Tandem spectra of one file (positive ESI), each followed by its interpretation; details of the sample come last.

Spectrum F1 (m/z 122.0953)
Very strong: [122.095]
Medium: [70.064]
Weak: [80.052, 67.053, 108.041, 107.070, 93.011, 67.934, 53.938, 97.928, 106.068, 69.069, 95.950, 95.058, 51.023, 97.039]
Best ion formula, uncertain: C8H12N+. Elutes at 0.5 min.

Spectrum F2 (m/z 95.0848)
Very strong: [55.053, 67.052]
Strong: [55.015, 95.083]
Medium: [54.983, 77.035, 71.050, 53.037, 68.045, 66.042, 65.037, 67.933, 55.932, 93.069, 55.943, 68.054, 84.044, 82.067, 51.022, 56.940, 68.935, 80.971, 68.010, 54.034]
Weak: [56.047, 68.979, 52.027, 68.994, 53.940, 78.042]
Best ion formula, uncertain: C7H11+. Much of the strong signal is not assigned to this ion. Elutes at 0.9 min.

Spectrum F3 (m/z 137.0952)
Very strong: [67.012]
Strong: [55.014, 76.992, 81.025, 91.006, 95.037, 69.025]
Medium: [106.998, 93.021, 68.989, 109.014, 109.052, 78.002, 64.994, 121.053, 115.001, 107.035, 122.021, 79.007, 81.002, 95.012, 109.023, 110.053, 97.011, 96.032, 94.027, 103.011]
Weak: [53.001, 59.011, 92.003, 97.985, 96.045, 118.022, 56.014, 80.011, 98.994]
Best ion formula, uncertain: C9H13O+. Much of the strong signal is not assigned to this ion. Elutes at 1.7 min.

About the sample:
Sample origin: Antarctic bacteria
Mass spectrometer: Agilent QTOF
Preparation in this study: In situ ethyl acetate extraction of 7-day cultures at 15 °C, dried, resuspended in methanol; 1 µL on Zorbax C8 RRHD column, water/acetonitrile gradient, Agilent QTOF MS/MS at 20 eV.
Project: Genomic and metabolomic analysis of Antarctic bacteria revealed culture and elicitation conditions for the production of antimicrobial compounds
